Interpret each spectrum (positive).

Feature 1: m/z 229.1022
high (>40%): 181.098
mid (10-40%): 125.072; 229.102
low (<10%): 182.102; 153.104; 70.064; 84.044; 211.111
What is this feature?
Tentatively cyclo(methionylpropyl), CSCCC1NC(=O)C2CCCN2C1=O or a related isomer (C10H16N2O2S, [M+H]+). RT = 1.1 min.
Ranked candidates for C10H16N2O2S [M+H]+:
- cyclo(methionylpropyl), CSCCC1NC(=O)C2CCCN2C1=O (0.60)
- something else (0.40)
Peaks:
- 229.102 C10H17N2O2S+ (precursor)
- 181.098 C9H13N2O2+ loss of CH4S
- 153.104 C8H13N2O+ loss of C2H4OS
- 125.072 C6H9N2O+ loss of C4H8OS
- 84.044 C4H6NO+ loss of C6H11NOS
- 70.064 C4H8N+ loss of C6H9NO2S

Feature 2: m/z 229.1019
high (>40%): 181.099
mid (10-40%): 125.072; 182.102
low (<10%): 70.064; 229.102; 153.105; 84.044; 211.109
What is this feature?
Tentatively cyclo(methionylpropyl), CSCCC1NC(=O)C2CCCN2C1=O or a related isomer (C10H16N2O2S, [M+H]+). RT = 1.1 min.
Ranked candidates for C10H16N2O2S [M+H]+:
- cyclo(methionylpropyl), CSCCC1NC(=O)C2CCCN2C1=O (0.60)
- something else (0.40)
Peaks:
- 229.102 C10H17N2O2S+ (precursor)
- 181.099 C9H13N2O2+ loss of CH4S
- 153.105 C8H13N2O+ loss of C2H4OS
- 125.072 C6H9N2O+ loss of C4H8OS
- 84.044 C4H6NO+ loss of C6H11NOS
- 70.064 C4H8N+ loss of C6H9NO2S

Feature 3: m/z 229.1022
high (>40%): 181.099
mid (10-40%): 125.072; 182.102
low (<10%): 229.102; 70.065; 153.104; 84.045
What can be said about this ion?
Tentatively cyclo(methionylpropyl), CSCCC1NC(=O)C2CCCN2C1=O or a related isomer (C10H16N2O2S, [M+H]+). RT = 1.3 min.
Ranked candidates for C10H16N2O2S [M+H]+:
- cyclo(methionylpropyl), CSCCC1NC(=O)C2CCCN2C1=O (0.60)
- something else (0.40)
Peaks:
- 229.102 C10H17N2O2S+ (precursor)
- 181.099 C9H13N2O2+ loss of CH4S
- 153.104 C8H13N2O+ loss of C2H4OS
- 125.072 C6H9N2O+ loss of C4H8OS
- 84.045 C4H6NO+ loss of C6H11NOS
- 70.065 C4H8N+ loss of C6H9NO2S

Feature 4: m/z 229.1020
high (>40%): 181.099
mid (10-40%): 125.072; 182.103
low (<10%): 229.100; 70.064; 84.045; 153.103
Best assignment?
Tentatively cyclo(methionylpropyl), CSCCC1NC(=O)C2CCCN2C1=O or a related isomer (C10H16N2O2S, [M+H]+). RT = 1.3 min.
Ranked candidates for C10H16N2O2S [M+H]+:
- cyclo(methionylpropyl), CSCCC1NC(=O)C2CCCN2C1=O (0.60)
- something else (0.40)
Peaks:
- 229.100 C10H17N2O2S+ (precursor)
- 181.099 C9H13N2O2+ loss of CH4S
- 153.103 C8H13N2O+ loss of C2H4OS
- 125.072 C6H9N2O+ loss of C4H8OS
- 84.045 C4H6NO+ loss of C6H11NOS
- 70.064 C4H8N+ loss of C6H9NO2S

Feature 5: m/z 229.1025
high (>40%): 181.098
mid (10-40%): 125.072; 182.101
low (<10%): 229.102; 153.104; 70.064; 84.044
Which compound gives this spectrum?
Tentatively cyclo(methionylpropyl), CSCCC1NC(=O)C2CCCN2C1=O or a related isomer (C10H16N2O2S, [M+H]+). RT = 1.5 min.
Ranked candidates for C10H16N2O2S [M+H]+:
- cyclo(methionylpropyl), CSCCC1NC(=O)C2CCCN2C1=O (0.60)
- something else (0.40)
Peaks:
- 229.102 C10H17N2O2S+ (precursor)
- 181.098 C9H13N2O2+ loss of CH4S
- 153.104 C8H13N2O+ loss of C2H4OS
- 125.072 C6H9N2O+ loss of C4H8OS
- 84.044 C4H6NO+ loss of C6H11NOS
- 70.064 C4H8N+ loss of C6H9NO2S

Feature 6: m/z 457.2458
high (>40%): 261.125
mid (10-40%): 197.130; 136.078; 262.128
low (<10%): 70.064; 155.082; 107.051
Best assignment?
Tentatively Mabetailiamide, CC(C)C1NC(=O)C2CCCN2C(=O)C(Cc2ccc(O)cc2)NC(=O)C2CCCN2C1=O or a related isomer (C24H32N4O5, [M+H]+). RT = 1.7 min.
Ranked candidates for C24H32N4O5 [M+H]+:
- Mabetailiamide, CC(C)C1NC(=O)C2CCCN2C(=O)C(Cc2ccc(O)cc2)NC(=O)C2CCCN2C1=O (0.60)
- something else (0.40)
Peaks:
- 261.125 C14H17N2O3+ loss of C10H16N2O2
- 197.130 C10H17N2O2+
- 155.082 C7H11N2O2+
- 136.078 C8H10NO+
- 107.051 C7H7O+
- 70.064 C4H8N+

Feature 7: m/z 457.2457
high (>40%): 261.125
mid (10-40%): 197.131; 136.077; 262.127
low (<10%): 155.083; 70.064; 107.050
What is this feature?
Tentatively Mabetailiamide, CC(C)C1NC(=O)C2CCCN2C(=O)C(Cc2ccc(O)cc2)NC(=O)C2CCCN2C1=O or a related isomer (C24H32N4O5, [M+H]+). Likely class: Carboxylic acids and derivatives. RT = 1.7 min.
Ranked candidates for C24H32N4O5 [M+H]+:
- Mabetailiamide, CC(C)C1NC(=O)C2CCCN2C(=O)C(Cc2ccc(O)cc2)NC(=O)C2CCCN2C1=O (0.60)
- something else (0.40)
Peaks:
- 261.125 C14H17N2O3+ loss of C10H16N2O2
- 197.131 C10H17N2O2+
- 155.083 C7H11N2O2+
- 136.077 C8H10NO+
- 107.050 C7H7O+
- 70.064 C4H8N+

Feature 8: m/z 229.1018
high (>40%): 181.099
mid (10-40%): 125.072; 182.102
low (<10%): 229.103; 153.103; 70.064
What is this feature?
Tentatively cyclo(methionylpropyl), CSCCC1NC(=O)C2CCCN2C1=O or a related isomer (C10H16N2O2S, [M+H]+). RT = 1.8 min.
Ranked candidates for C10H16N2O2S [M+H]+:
- cyclo(methionylpropyl), CSCCC1NC(=O)C2CCCN2C1=O (0.60)
- something else (0.40)
Peaks:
- 229.103 C10H17N2O2S+ (precursor)
- 181.099 C9H13N2O2+ loss of CH4S
- 153.103 C8H13N2O+ loss of C2H4OS
- 125.072 C6H9N2O+ loss of C4H8OS

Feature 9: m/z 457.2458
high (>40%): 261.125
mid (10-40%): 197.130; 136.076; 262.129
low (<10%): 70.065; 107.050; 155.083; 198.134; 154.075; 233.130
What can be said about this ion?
Tentatively Mabetailiamide, CC(C)C1NC(=O)C2CCCN2C(=O)C(Cc2ccc(O)cc2)NC(=O)C2CCCN2C1=O or a related isomer (C24H32N4O5, [M+H]+). Likely class: Carboxylic acids and derivatives. RT = 1.9 min.
Ranked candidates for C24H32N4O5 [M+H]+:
- Mabetailiamide, CC(C)C1NC(=O)C2CCCN2C(=O)C(Cc2ccc(O)cc2)NC(=O)C2CCCN2C1=O (0.60)
- something else (0.40)
Peaks:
- 261.125 C14H17N2O3+ loss of C10H16N2O2
- 197.130 C10H17N2O2+
- 155.083 C7H11N2O2+
- 136.076 C8H10NO+
- 107.050 C7H7O+
- 70.065 C4H8N+

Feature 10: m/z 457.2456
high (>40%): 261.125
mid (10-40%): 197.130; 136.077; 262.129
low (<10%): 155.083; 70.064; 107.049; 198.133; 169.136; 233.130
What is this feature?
Tentatively Mabetailiamide, CC(C)C1NC(=O)C2CCCN2C(=O)C(Cc2ccc(O)cc2)NC(=O)C2CCCN2C1=O or a related isomer (C24H32N4O5, [M+H]+). Likely class: Carboxylic acids and derivatives. RT = 2.0 min.
Ranked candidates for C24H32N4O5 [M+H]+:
- Mabetailiamide, CC(C)C1NC(=O)C2CCCN2C(=O)C(Cc2ccc(O)cc2)NC(=O)C2CCCN2C1=O (0.60)
- something else (0.40)
Peaks:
- 261.125 C14H17N2O3+ loss of C10H16N2O2
- 197.130 C10H17N2O2+
- 155.083 C7H11N2O2+
- 136.077 C8H10NO+
- 107.049 C7H7O+
- 70.064 C4H8N+

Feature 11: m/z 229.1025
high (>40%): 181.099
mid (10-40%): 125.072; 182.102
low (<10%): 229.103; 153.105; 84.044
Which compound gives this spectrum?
Tentatively cyclo(methionylpropyl), CSCCC1NC(=O)C2CCCN2C1=O or a related isomer (C10H16N2O2S, [M+H]+). RT = 2.0 min.
Ranked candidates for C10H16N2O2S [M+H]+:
- cyclo(methionylpropyl), CSCCC1NC(=O)C2CCCN2C1=O (0.60)
- something else (0.40)
Peaks:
- 229.103 C10H17N2O2S+ (precursor)
- 181.099 C9H13N2O2+ loss of CH4S
- 153.105 C8H13N2O+ loss of C2H4OS
- 125.072 C6H9N2O+ loss of C4H8OS
- 84.044 C4H6NO+ loss of C6H11NOS

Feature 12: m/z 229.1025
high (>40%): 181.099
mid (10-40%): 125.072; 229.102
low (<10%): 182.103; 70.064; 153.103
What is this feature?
Tentatively cyclo(methionylpropyl), CSCCC1NC(=O)C2CCCN2C1=O or a related isomer (C10H16N2O2S, [M+H]+). RT = 2.0 min.
Ranked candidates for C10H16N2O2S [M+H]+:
- cyclo(methionylpropyl), CSCCC1NC(=O)C2CCCN2C1=O (0.60)
- something else (0.40)
Peaks:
- 229.102 C10H17N2O2S+ (precursor)
- 181.099 C9H13N2O2+ loss of CH4S
- 153.103 C8H13N2O+ loss of C2H4OS
- 125.072 C6H9N2O+ loss of C4H8OS
- 70.064 C4H8N+ loss of C6H9NO2S

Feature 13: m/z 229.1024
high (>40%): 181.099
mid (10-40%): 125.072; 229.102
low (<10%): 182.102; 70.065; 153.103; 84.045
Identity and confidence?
Tentatively cyclo(methionylpropyl), CSCCC1NC(=O)C2CCCN2C1=O or a related isomer (C10H16N2O2S, [M+H]+). RT = 2.3 min.
Ranked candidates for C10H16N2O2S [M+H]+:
- cyclo(methionylpropyl), CSCCC1NC(=O)C2CCCN2C1=O (0.60)
- something else (0.40)
Peaks:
- 229.102 C10H17N2O2S+ (precursor)
- 181.099 C9H13N2O2+ loss of CH4S
- 153.103 C8H13N2O+ loss of C2H4OS
- 125.072 C6H9N2O+ loss of C4H8OS
- 70.065 C4H8N+ loss of C6H9NO2S

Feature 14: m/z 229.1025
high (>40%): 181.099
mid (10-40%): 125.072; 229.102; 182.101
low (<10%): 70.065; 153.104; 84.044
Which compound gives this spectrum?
Tentatively cyclo(methionylpropyl), CSCCC1NC(=O)C2CCCN2C1=O or a related isomer (C10H16N2O2S, [M+H]+). RT = 2.5 min.
Ranked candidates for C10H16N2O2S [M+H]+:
- cyclo(methionylpropyl), CSCCC1NC(=O)C2CCCN2C1=O (0.60)
- something else (0.40)
Peaks:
- 229.102 C10H17N2O2S+ (precursor)
- 181.099 C9H13N2O2+ loss of CH4S
- 153.104 C8H13N2O+ loss of C2H4OS
- 125.072 C6H9N2O+ loss of C4H8OS
- 84.044 C4H6NO+ loss of C6H11NOS
- 70.065 C4H8N+ loss of C6H9NO2S

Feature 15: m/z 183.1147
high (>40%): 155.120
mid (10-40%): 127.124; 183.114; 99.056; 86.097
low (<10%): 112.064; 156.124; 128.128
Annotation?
Likely formula C9H14N2O2 ([M+H]+, ion C9H15N2O2+). RT = 3.2 min.
Ranked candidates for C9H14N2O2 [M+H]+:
- Cyclo(dehydroala-Leu), C=C1NC(=O)C(CC(C)C)NC1=O (0.25)
- Brevibactin B, CC=C1NC(=O)C(C(C)C)NC1=O (0.04)
- something else (0.71)
Peaks:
- 183.114 C9H15N2O2+ (precursor)
- 155.120 C8H15N2O+ loss of CO
- 127.124 C7H15N2+ loss of C2O2
- 99.056 C4H7N2O+ loss of C5H8O
- 86.097 C5H12N+ loss of C4H3NO2

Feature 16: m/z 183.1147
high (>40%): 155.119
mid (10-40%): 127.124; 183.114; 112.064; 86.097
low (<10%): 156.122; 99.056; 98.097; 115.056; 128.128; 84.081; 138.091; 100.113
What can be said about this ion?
Likely formula C9H14N2O2 ([M+H]+, ion C9H15N2O2+). RT = 3.4 min.
Ranked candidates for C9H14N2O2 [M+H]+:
- Cyclo(dehydroala-Leu), C=C1NC(=O)C(CC(C)C)NC1=O (0.25)
- Brevibactin B, CC=C1NC(=O)C(C(C)C)NC1=O (0.04)
- something else (0.71)
Peaks:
- 183.114 C9H15N2O2+ (precursor)
- 155.119 C8H15N2O+ loss of CO
- 127.124 C7H15N2+ loss of C2O2
- 99.056 C4H7N2O+ loss of C5H8O
- 98.097 C6H12N+ loss of C3H3NO2
- 86.097 C5H12N+ loss of C4H3NO2

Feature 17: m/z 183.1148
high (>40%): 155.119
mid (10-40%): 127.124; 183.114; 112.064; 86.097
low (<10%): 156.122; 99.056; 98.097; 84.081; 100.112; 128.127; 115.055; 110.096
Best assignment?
Likely formula C9H14N2O2 ([M+H]+, ion C9H15N2O2+). RT = 3.5 min.
Ranked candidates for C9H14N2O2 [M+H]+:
- Cyclo(dehydroala-Leu), C=C1NC(=O)C(CC(C)C)NC1=O (0.25)
- Brevibactin B, CC=C1NC(=O)C(C(C)C)NC1=O (0.04)
- something else (0.71)
Peaks:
- 183.114 C9H15N2O2+ (precursor)
- 155.119 C8H15N2O+ loss of CO
- 127.124 C7H15N2+ loss of C2O2
- 99.056 C4H7N2O+ loss of C5H8O
- 98.097 C6H12N+ loss of C3H3NO2
- 86.097 C5H12N+ loss of C4H3NO2
- 84.081 C5H10N+ loss of C4H5NO2

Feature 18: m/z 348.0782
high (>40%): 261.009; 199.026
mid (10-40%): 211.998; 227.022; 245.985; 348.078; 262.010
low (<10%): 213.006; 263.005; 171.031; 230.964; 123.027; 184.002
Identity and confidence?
Ion formula probably C14H22NO3S3+. RT = 3.9 min.
Peaks:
- 348.078 C14H22NO3S3+ (precursor)
- 263.005 C13H11S3+ loss of CH11NO3
- 261.009 C10H13O2S3+ loss of C4H9NO
- 230.964 C8H7O2S3+ loss of C6H15NO
- 213.006 C9H9O2S2+ loss of C5H13NOS
- 199.026 C9H11OS2+ loss of C5H11NO2S
- 171.031 C8H11S2+ loss of C6H11NO3S
- 123.027 C7H7S+

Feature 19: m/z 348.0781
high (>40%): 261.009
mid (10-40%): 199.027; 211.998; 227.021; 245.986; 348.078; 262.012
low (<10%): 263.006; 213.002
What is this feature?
Ion formula probably C14H22NO3S3+. RT = 3.9 min.
Peaks:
- 348.078 C14H22NO3S3+ (precursor)
- 263.006 C13H11S3+ loss of CH11NO3
- 261.009 C10H13O2S3+ loss of C4H9NO
- 227.021 C10H11O2S2+ loss of C4H11NOS
- 199.027 C9H11OS2+ loss of C5H11NO2S

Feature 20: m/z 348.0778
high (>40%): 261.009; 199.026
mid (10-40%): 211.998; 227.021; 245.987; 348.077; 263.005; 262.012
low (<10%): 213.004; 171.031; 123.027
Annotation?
Ion formula probably C14H22NO3S3+. RT = 3.9 min.
Peaks:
- 348.077 C14H22NO3S3+ (precursor)
- 263.005 C13H11S3+ loss of CH11NO3
- 261.009 C10H13O2S3+ loss of C4H9NO
- 227.021 C10H11O2S2+ loss of C4H11NOS
- 199.026 C9H11OS2+ loss of C5H11NO2S
- 171.031 C8H11S2+ loss of C6H11NO3S
- 123.027 C7H7S+

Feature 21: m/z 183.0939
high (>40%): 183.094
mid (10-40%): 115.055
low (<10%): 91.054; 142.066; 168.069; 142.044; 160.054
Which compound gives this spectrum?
[M+H]+ of C12H10N2, probably Harman, Cc1nccc2c1[nH]c1ccccc12. Likely class: Harmala alkaloids. RT = 4.0 min.
Ranked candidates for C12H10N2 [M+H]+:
- Harman, Cc1nccc2c1[nH]c1ccccc12 (0.87)
- something else (0.13)
Peaks:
- 183.094 C12H11N2+ (precursor)
- 142.066 C10H8N+ loss of C2H3N
- 115.055 C9H7+ loss of C3H4N2
- 91.054 C7H7+ loss of C5H4N2

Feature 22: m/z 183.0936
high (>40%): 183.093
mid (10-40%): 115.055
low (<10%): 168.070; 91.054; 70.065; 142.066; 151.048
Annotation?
[M+H]+ of C12H10N2, probably Harman, Cc1nccc2c1[nH]c1ccccc12. Likely class: Harmala alkaloids. RT = 4.0 min.
Ranked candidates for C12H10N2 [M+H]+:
- Harman, Cc1nccc2c1[nH]c1ccccc12 (0.88)
- something else (0.12)
Peaks:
- 183.093 C12H11N2+ (precursor)
- 142.066 C10H8N+ loss of C2H3N
- 115.055 C9H7+ loss of C3H4N2
- 91.054 C7H7+ loss of C5H4N2

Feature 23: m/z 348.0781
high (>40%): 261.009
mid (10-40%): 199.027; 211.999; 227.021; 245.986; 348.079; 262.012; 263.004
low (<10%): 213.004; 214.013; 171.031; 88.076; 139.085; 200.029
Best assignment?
Ion formula probably C14H22NO3S3+. RT = 4.2 min.
Peaks:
- 348.079 C14H22NO3S3+ (precursor)
- 263.004 C13H11S3+ loss of CH11NO3
- 261.009 C10H13O2S3+ loss of C4H9NO
- 227.021 C10H11O2S2+ loss of C4H11NOS
- 199.027 C9H11OS2+ loss of C5H11NO2S
- 171.031 C8H11S2+ loss of C6H11NO3S
- 88.076 C4H10NO+

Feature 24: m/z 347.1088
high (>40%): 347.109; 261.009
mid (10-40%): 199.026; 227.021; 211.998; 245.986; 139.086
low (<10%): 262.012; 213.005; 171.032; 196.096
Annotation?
Formula candidates: C17H19N2O4S+ (score 0.30, explains 94%). RT = 4.2 min

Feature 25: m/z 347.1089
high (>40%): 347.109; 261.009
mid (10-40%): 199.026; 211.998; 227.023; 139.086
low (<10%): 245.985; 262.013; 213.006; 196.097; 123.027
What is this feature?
Formula candidates: C17H19N2O4S+ (score 0.40, explains 93%). RT = 4.2 min

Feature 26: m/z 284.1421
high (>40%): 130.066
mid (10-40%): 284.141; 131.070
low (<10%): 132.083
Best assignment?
[M+H]+ of C16H17N3O2; probably cyclo(L-Trp-L-Pro), O=C1NC(Cc2c[nH]c3ccccc23)C(=O)N2CCCC12 or a near isomer. RT = 4.3 min.
Ranked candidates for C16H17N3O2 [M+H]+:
- cyclo(L-Trp-L-Pro), O=C1NC(Cc2c[nH]c3ccccc23)C(=O)N2CCCC12 (0.79)
- something else (0.21)
Peaks:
- 284.141 C16H18N3O2+ (precursor)
- 132.083 C9H10N+ loss of C7H8N2O2
- 130.066 C9H8N+ loss of C7H10N2O2

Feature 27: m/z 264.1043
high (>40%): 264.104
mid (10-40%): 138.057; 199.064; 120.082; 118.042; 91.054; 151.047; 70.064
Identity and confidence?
Ion formula probably C17H14NO2+. This scan alone may not settle the call. RT = 4.3 min.
Peaks:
- 264.104 C17H14NO2+ (precursor)
- 138.057 C7H8NO2+ loss of C10H6
- 91.054 C7H7+ loss of C10H7NO2

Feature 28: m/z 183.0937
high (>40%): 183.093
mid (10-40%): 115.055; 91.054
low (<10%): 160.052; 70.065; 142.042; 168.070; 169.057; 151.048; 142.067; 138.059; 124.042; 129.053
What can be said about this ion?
[M+H]+ of C12H10N2, probably Harman, Cc1nccc2c1[nH]c1ccccc12. Likely class: Harmala alkaloids. RT = 4.5 min.
Ranked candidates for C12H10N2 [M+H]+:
- Harman, Cc1nccc2c1[nH]c1ccccc12 (0.89)
- something else (0.11)
Peaks:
- 183.093 C12H11N2+ (precursor)
- 142.067 C10H8N+ loss of C2H3N
- 115.055 C9H7+ loss of C3H4N2
- 91.054 C7H7+ loss of C5H4N2

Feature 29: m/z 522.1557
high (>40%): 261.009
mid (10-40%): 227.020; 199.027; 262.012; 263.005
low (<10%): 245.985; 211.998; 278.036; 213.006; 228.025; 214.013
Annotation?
Formula candidates: C23H28N3O9S+ (score 0.15, explains 100%). RT = 4.6 min

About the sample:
Organism: Burkholderia
Instrument: impact
Preparation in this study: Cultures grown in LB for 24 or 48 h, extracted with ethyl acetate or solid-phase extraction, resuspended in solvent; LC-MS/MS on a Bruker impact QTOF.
Medium: LB
Strain: Burkholderia cenocepacia J2315
Extract: ethyl acetate
Time: 24 h
Data set: Burkholderia trimethoprim LB
Tags: Burkholderia, Trimethoprim
Accession: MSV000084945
